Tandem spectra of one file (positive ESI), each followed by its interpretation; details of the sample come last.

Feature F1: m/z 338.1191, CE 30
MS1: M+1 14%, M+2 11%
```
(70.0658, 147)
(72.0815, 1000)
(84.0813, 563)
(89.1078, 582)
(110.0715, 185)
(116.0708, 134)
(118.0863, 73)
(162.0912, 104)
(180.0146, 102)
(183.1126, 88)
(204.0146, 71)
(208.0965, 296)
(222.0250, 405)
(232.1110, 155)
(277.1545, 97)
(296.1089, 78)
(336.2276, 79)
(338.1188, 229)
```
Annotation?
Low-mass fragments fit 118.0863 C5H12NO2+, 116.0708 C5H10NO2+, 89.1078 C4H13N2+, 84.0813 C5H10N+, 72.0815 C4H10N+, 70.0658 C4H8N+. Candidate ion formulas, none certain: C11H20N3O9+, score 0.45. Observed at 431 s.

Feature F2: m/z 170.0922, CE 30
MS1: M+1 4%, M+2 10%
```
(70.0658, 47) [C4H8N+ loss of C3H4N2O2]
(81.0704, 51) [C6H9+ loss of CH3N3O2]
(96.0686, 132)
(97.0764, 67) [C5H9N2+ loss of C2H3NO2]
(109.0650, 173)
(109.0762, 234) [C6H9N2+ loss of CH3NO2]
(123.0805, 60)
(124.0506, 248) [C5H6N3O+ loss of C2H6O]
(124.0870, 293) [C6H10N3+ loss of CH2O2]
(125.0710, 51) [C6H9N2O+ loss of CH3NO]
(125.1073, 161)
(126.1026, 160) [C6H12N3+ loss of CO2]
(128.0706, 54) [C6H10NO2+ loss of CH2N2]
(152.0452, 60)
(152.0704, 114)
(153.0656, 61) [C7H9N2O2+ loss of NH3]
(168.1129, 67)
(170.0921, 1000) [C7H12N3O2+ precursor]
```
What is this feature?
Tentatively 1-Methyl-L-histidine, Cn1cnc(CC(N)C(=O)O)c1 (C7H11N3O2, [M+H]+). Class: Carboxylic acids and derivatives. Observed at 441 s.
Ranked candidates for C7H11N3O2 [M+H]+: 1-Methyl-L-histidine, Cn1cnc(CC(N)C(=O)O)c1 (0.61); 3-methylhistidine, Cn1cncc1CC(N)C(=O)O (0.34); other (0.05)

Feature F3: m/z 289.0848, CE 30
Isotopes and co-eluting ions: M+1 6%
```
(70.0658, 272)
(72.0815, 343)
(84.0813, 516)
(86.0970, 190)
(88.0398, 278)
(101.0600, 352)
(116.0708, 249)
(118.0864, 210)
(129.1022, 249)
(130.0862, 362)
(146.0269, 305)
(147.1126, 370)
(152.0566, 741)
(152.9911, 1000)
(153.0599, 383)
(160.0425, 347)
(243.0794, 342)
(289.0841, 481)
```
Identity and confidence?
Losses from the precursor: CH2O2 to 243.0794, C5H7NO3 to 160.0425. Low-mass fragments fit 147.1126 C6H15N2O2+, 118.0864 C5H12NO2+, 116.0708 C5H10NO2+, 88.0398 C3H6NO2+, 86.0970 C5H12N+, 84.0813 C5H10N+, 72.0815 C4H10N+, 70.0658 C4H8N+. Observed at 443 s.

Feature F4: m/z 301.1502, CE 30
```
(70.0659, 413) [C4H8N+]
(72.0815, 161) [C4H10N+]
(84.0813, 280) [C5H10N+]
(115.0868, 197) [C5H11N2O+ loss of C7H10N2O4]
(115.1231, 110) [C6H15N2+ loss of C6H6N2O5]
(116.0708, 135) [C5H10NO2+ loss of C7H11N3O3]
(140.0817, 132) [C6H10N3O+ loss of C6H11NO4]
(144.0654, 161) [C6H10NO3+ loss of C6H11N3O2]
(158.0923, 142) [C6H12N3O2+ loss of C6H9NO3]
(162.0218, 149)
(169.0970, 258) [C8H13N2O2+ loss of C4H8N2O3]
(203.1135, 103) [C7H15N4O3+ loss of C5H6O2]
(212.0952, 351)
(232.1110, 119)
(241.1177, 137) [C11H17N2O4+ loss of CH4N2O]
(256.1281, 104)
(284.1234, 121) [C12H18N3O5+ loss of NH3]
(301.1508, 1000) [C12H21N4O5+ precursor]
```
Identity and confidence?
Tentative composition C12H21N4O5+. The spectrum may be mixed. Observed at 445 s.

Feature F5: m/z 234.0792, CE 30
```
(70.0659, 155) [C4H8N+ loss of C5H8O4S]
(72.0815, 151) [C4H10N+ loss of C5H6O4S]
(84.0813, 267) [C5H10N+ loss of C4H6O4S]
(88.0398, 116) [C3H6NO2+ loss of C6H10O2S]
(90.0555, 151) [C3H8NO2+ loss of C6H8O2S]
(101.0600, 244) [C5H9O2+ loss of C4H7NO2S]
(112.0760, 375) [C6H10NO+ loss of C3H6O3S]
(116.0707, 126) [C5H10NO2+ loss of C4H6O2S]
(130.0863, 382) [C6H12NO2+ loss of C3H4O2S]
(142.0498, 127) [C6H8NO3+ loss of C3H8OS]
(142.0862, 110) [C7H12NO2+ loss of C2H4O2S]
(170.0633, 197) [C8H12NOS+ loss of CH2O2 + H2O]
(188.0374, 189) [C7H10NO3S+ loss of C2H6O]
(188.0738, 1000) [C8H14NO2S+ loss of CH2O2]
(189.0774, 113)
(190.1071, 498) [C8H16NO4+ loss of CS]
(216.1228, 336)
(234.0778, 202) [C9H16NO4S+ precursor]
```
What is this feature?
Ion C9H16NO4S+, likely [M+H]+ of C9H15NO4S; structure open. The spectrum may be mixed. Observed at 437 s.

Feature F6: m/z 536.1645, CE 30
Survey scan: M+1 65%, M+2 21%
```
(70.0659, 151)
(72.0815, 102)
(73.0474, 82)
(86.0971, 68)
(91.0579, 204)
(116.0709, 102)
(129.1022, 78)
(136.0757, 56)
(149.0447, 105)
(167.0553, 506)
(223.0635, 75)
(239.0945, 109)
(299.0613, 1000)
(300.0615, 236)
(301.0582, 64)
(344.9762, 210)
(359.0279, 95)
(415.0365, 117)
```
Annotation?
Likely siloxane background ion. Observed at 443 s.

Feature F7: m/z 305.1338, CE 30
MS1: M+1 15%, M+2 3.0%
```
(70.0659, 50) [C4H8N+]
(146.0269, 55)
(149.0709, 61) [C8H9N2O+ loss of C4H12O6]
(163.0864, 56) [C9H11N2O+ loss of C3H10O6]
(173.0711, 51) [C10H9N2O+ loss of C2H12O6]
(191.0812, 251) [C10H11N2O2+ loss of C2H10O5]
(205.0968, 50) [C11H13N2O2+ loss of CH8O5]
(209.0918, 228) [C10H13N2O3+ loss of C2H8O4]
(215.0813, 82) [C12H11N2O2+ loss of H10O5]
(221.0919, 53) [C11H13N2O3+ loss of CH8O4]
(227.1022, 581) [C10H15N2O4+ loss of C2H6O3]
(228.1060, 55)
(233.0917, 234) [C12H13N2O3+ loss of H8O4]
(251.1021, 173) [C12H15N2O4+ loss of 3 H2O]
(269.1127, 265) [C12H17N2O5+ loss of 2 H2O]
(287.1232, 481) [C12H19N2O6+ loss of H2O]
(288.1266, 77)
(305.1338, 1000) [C12H21N2O7+ precursor]
```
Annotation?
[M+H]+ of C12H20N2O7; probably Deoxyfructosazine, OCC(O)C(O)Cc1cnc(C(O)C(O)C(O)CO)cn1 or a near isomer. Class: Diazines. Observed at 442 s.
Ranked candidates for C12H20N2O7 [M+H]+: Deoxyfructosazine, OCC(O)C(O)Cc1cnc(C(O)C(O)C(O)CO)cn1 (0.11); OCC(O)C(O)Cc1cncc(C(O)C(O)C(O)CO)n1 (0.10); other (0.79)

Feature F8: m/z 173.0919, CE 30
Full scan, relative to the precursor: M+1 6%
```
(70.0658, 35) [C4H8N+ loss of C3H5NO3]
(83.0610, 8) [C4H7N2+ loss of C3H6O3]
(86.0969, 7) [C5H12N+ loss of C2HNO3]
(98.0604, 12) [C5H8NO+ loss of C2H5NO2]
(100.0760, 26) [C5H10NO+ loss of C2H3NO2]
(112.0759, 7) [C6H10NO+ loss of CH3NO2]
(116.0708, 8) [C5H10NO2+ loss of C2H3NO]
(117.0662, 7) [C4H9N2O2+ loss of C3H4O]
(125.1074, 6)
(126.1277, 6)
(127.0502, 14) [C5H7N2O2+ loss of C2H6O]
(127.0866, 89) [C6H11N2O+ loss of CH2O2]
(128.0705, 17) [C6H10NO2+ loss of CH3NO]
(128.0897, 7)
(129.0658, 5) [C5H9N2O2+ loss of C2H4O]
(145.0606, 13) [C5H9N2O3+ loss of C2H4]
(171.1126, 31)
(173.0919, 1000) [C7H13N2O3+ precursor]
```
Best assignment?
Ion C7H13N2O3+, likely [M+H]+ of C7H12N2O3; structure open. Class: Carboxylic acids and derivatives. Observed at 435 s.

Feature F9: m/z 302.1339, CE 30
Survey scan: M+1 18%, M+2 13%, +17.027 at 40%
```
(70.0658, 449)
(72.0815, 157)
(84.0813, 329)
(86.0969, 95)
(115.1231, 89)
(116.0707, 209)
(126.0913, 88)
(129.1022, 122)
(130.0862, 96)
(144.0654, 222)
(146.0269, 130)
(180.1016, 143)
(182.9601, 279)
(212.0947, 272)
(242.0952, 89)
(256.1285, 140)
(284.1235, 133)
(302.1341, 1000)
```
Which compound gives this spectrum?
Losses from the precursor: H2O to 284.1235, CH2O2 to 256.1285. Low-mass fragments fit 144.0654 C6H10NO3+, 116.0707 C5H10NO2+, 115.1231 C6H15N2+, 86.0969 C5H12N+, 84.0813 C5H10N+, 72.0815 C4H10N+, 70.0658 C4H8N+. Observed at 435 s.

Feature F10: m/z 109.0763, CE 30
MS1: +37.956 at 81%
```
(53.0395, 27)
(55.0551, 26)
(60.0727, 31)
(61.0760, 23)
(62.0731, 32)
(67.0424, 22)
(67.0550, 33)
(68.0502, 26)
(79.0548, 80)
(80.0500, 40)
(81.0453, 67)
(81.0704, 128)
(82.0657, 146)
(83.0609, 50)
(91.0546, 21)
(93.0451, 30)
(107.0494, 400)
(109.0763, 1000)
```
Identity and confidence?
Ion C6H9N2+, likely [M+H]+ of C6H8N2; structure open. Observed at 442 s.

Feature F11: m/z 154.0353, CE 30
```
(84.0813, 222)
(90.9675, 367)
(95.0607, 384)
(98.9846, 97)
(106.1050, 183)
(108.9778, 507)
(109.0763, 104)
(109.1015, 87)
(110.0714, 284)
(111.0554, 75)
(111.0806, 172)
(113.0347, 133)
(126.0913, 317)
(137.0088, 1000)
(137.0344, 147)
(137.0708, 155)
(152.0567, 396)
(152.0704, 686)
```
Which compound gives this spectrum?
Losses from the precursor: NH3 to 137.0088, C2H7N to 108.9778. The spectrum may be mixed. Observed at 433 s.

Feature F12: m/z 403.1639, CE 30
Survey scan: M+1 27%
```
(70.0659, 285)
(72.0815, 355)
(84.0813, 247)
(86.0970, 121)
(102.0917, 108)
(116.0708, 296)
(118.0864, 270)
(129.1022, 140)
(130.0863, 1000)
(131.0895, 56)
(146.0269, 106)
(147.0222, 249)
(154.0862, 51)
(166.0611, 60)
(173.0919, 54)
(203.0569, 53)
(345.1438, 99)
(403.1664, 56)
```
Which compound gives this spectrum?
Low-mass fragments fit 173.0919 C7H13N2O3+, 118.0864 C5H12NO2+, 116.0708 C5H10NO2+, 102.0917 C5H12NO+, 86.0970 C5H12N+, 84.0813 C5H10N+, 72.0815 C4H10N+, 70.0659 C4H8N+. Candidate ion formulas, none certain: C16H27N4O6S+, score 0.11. Observed at 442 s.

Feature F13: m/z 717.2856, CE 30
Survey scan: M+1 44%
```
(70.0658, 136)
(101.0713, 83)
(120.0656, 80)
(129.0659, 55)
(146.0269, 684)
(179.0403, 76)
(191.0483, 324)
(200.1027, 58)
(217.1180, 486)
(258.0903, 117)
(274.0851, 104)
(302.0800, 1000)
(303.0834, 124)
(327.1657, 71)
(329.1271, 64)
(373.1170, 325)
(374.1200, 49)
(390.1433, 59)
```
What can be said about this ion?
Low-mass fragments fit 129.0659 C5H9N2O2+, 120.0656 C4H10NO3+, 101.0713 C4H9N2O+, 70.0658 C4H8N+. Observed at 444 s.

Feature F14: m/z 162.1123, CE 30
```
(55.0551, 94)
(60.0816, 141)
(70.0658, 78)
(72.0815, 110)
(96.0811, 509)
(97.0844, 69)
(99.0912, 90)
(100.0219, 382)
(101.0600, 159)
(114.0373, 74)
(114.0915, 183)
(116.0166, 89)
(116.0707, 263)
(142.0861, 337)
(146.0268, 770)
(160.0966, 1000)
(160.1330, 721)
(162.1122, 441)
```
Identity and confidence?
Composition C7H16NO3+; not identified further. The spectrum may be mixed. Observed at 432 s.

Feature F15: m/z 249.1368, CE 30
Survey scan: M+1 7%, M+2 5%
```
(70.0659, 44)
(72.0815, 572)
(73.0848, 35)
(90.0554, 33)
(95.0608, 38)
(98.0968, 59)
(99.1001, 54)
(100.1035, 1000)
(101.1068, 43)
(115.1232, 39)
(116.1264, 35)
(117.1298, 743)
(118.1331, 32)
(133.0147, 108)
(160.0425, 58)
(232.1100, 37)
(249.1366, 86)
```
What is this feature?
Low-mass fragments fit 98.0968 C6H12N+, 72.0815 C4H10N+. Observed at 447 s.

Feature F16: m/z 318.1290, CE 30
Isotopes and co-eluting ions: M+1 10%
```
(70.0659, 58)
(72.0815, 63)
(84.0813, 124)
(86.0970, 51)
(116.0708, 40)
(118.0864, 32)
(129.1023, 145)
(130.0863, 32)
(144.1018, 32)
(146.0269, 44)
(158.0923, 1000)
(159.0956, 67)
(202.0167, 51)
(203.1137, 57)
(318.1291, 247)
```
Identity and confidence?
Candidate ion formulas, none certain: C12H20N3O7+, score 0.84. If right, neutral C12H19N3O7, [M+H]+. Under C12H20N3O7+: peaks explained: 158.0923 C6H12N3O2+, 129.1023 C6H13N2O+, 116.0708 C5H10NO2+, 86.0970 C5H12N+, 84.0813 C5H10N+, 72.0815 C4H10N+, 70.0659 C4H8N+. Observed at 444 s.

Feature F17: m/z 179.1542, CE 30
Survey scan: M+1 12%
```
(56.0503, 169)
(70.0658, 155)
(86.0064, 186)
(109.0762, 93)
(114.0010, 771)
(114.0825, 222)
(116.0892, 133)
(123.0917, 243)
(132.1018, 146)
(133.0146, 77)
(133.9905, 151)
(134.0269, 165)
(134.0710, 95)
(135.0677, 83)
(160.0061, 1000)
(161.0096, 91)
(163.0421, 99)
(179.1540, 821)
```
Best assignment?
Tentative composition C11H19N2+. This spectrum alone may not be enough to confirm it. Some main peaks are unassigned, so the spectrum may be mixed. Observed at 446 s.

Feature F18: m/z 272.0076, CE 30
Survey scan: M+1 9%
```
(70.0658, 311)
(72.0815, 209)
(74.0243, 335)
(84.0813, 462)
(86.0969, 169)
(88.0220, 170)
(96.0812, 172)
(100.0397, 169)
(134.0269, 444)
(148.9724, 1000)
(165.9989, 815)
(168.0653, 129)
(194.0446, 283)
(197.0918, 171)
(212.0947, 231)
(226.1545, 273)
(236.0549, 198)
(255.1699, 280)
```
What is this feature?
Low-mass fragments fit 100.0397 C4H6NO2+, 74.0243 C2H4NO2+, 70.0658 C4H8N+. Candidate ion formulas, none certain: C6H12NO7P2+, score 0.15; C6H10NO9S+, score 0.10. Observed at 430 s.

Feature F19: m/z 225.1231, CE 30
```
(69.0343, 269) [C4H5O+ loss of C7H12N2O2]
(70.0659, 383) [C4H8N+ loss of C7H9NO3]
(83.0609, 461) [C4H7N2+ loss of C7H10O3]
(84.0813, 331) [C5H10N+ loss of C6H7NO3]
(110.0715, 221)
(118.9622, 230)
(122.0271, 393)
(122.0965, 502) [C8H12N+ loss of C3H5NO3]
(124.0757, 345) [C7H10NO+ loss of C4H7NO2]
(124.9548, 313)
(129.0659, 234) [C5H9N2O2+ loss of C6H8O]
(146.0269, 248)
(147.0221, 291)
(164.1183, 251)
(165.0545, 718) [C9H9O3+ loss of C2H8N2]
(181.1445, 397)
(209.0918, 258) [C10H13N2O3+ loss of CH4]
(225.1228, 1000) [C11H17N2O3+ precursor]
```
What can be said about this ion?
Tentative composition C11H17N2O3+. The spectrum may be mixed. Observed at 439 s.

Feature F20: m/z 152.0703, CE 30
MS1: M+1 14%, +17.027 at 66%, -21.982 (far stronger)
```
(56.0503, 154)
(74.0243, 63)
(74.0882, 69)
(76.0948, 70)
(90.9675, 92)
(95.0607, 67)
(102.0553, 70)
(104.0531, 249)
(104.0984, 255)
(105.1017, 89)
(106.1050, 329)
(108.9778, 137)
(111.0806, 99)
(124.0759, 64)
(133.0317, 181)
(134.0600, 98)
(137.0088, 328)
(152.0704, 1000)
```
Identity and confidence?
Tentative composition C8H10NO2+. Observed at 432 s.

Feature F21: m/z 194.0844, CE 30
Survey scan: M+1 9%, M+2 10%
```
(72.0815, 522) [C4H10N+ loss of C3H6O3S]
(85.0847, 33)
(100.0760, 146) [C5H10NO+ loss of C2H6O2S]
(102.0553, 60) [C4H8NO2+ loss of C3H8OS]
(123.0111, 177) [C3H7O3S+ loss of C4H9N]
(128.0707, 47) [C6H10NO2+ loss of CH6OS]
(128.0981, 60)
(129.1014, 127)
(130.1049, 100)
(132.1114, 29)
(146.0811, 322) [C6H12NO3+ loss of CH4S]
(147.0551, 32)
(147.0846, 41)
(148.0391, 706)
(149.0425, 69)
(150.0549, 86)
(192.0865, 53)
(194.0843, 1000) [C7H16NO3S+ precursor]
```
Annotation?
Composition C7H16NO3S+; not identified further. Another ion of the same compound would help confirm this. Observed at 444 s.

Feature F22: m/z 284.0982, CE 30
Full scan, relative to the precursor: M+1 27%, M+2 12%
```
(70.0659, 68) [C4H8N+]
(72.0815, 59) [C4H10N+]
(84.0813, 63) [C5H10N+]
(110.0715, 57) [C5H8N3+ loss of C5H6N2O5]
(115.0503, 36)
(131.9936, 31)
(145.0191, 31)
(147.0221, 32)
(148.0298, 49)
(152.0565, 1000) [C5H6N5O+ loss of C5H8O4]
(153.0598, 100)
(175.9832, 42)
(177.9989, 50)
(179.1179, 30)
(238.1072, 66)
(256.0712, 83)
```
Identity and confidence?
Tentative composition C10H14N5O5+. Observed at 441 s.
Ranked candidates for C10H13N5O5 [M+H]+: Guanosine, Nc1nc2c(ncn2C2OC(CO)C(O)C2O)c(=O)[nH]1 (0.18); other (0.82)

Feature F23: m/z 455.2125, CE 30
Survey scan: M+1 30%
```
(70.0658, 656) [C4H8N+]
(72.0815, 313) [C4H10N+]
(84.0449, 242) [C4H6NO+]
(84.0813, 106) [C5H10N+]
(102.0553, 1000) [C4H8NO2+]
(116.0708, 147) [C5H10NO2+]
(118.0864, 319) [C5H12NO2+]
(129.1022, 217) [C6H13N2O+]
(181.0969, 842) [C9H13N2O2+]
(182.1003, 71)
(183.1126, 805) [C9H15N2O2+]
(187.1074, 105) [C8H15N2O3+]
(209.0918, 590) [C10H13N2O3+]
(211.1078, 85) [C10H15N2O3+]
(212.0947, 80)
(229.1180, 784) [C10H17N2O4+]
(230.1217, 79)
(338.1339, 166) [C15H20N3O6+ loss of C5H11NO2]
```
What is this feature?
Ion C20H31N4O8+, likely [M+H]+ of C20H30N4O8; structure open. Class: Polypeptides. Observed at 437 s.
Ranked candidates for C20H32N4O9 [M+H-H2O]+: CC(C)C(NC(=O)C(CCC(=O)O)NC(=O)C1CCCN1C(=O)C(N)CCC(=O)O)C(=O)O (in silico) (0.10); other (0.90)

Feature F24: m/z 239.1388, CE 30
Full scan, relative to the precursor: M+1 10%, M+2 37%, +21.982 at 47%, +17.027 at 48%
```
(56.0500, 96) [C3H6N+ loss of C9H13NO3]
(70.0655, 160) [C4H8N+ loss of C8H11NO3]
(84.0813, 165) [C5H10N+ loss of C7H9NO3]
(114.0552, 185) [C5H8NO2+ loss of C7H11NO]
(130.1313, 102)
(134.0270, 104)
(142.0498, 305) [C6H8NO3+ loss of C6H11N]
(146.0447, 91)
(178.0973, 111)
(193.1333, 1000) [C11H17N2O+ loss of CH2O2]
(194.1367, 133)
(195.1126, 86) [C10H15N2O2+ loss of C2H4O]
(212.1279, 164) [C11H18NO3+ loss of HCN]
(221.0920, 168)
(221.1283, 214) [C12H17N2O2+ loss of H2O]
(221.1396, 303)
(223.0713, 114)
(239.1387, 942) [C12H19N2O3+ precursor]
```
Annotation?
Ion C12H19N2O3+, likely [M+H]+ of C12H18N2O3; structure open. Observed at 442 s.
Ranked candidates for C12H18N2O3 [M+H]+: NCCCNC(Cc1ccc(O)cc1)C(=O)O (0.14); other (0.86)

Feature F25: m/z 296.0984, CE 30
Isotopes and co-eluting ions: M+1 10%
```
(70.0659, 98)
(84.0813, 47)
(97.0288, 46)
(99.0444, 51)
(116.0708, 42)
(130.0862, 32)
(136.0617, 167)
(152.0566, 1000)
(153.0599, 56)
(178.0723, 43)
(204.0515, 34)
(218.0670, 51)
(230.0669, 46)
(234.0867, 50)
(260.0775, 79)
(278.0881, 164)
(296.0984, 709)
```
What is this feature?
Losses from the precursor: H2O to 278.0881. Low-mass fragments fit 99.0444 C5H7O2+, 70.0659 C4H8N+. Observed at 436 s.

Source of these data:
Organism or sample type: Mus musculus gut microbiota
Instrument: Thermo Q Exactive Orbitrap
Run details: treatment: 13C-cellulose; material: culture medium of fecal microbiota; dose: 4 g/L; time: 24 h; method: HILIC positive mode; chromatography: HILIC; SeQuant ZIC-HILIC (150 x 2.1mm, 5um)
Data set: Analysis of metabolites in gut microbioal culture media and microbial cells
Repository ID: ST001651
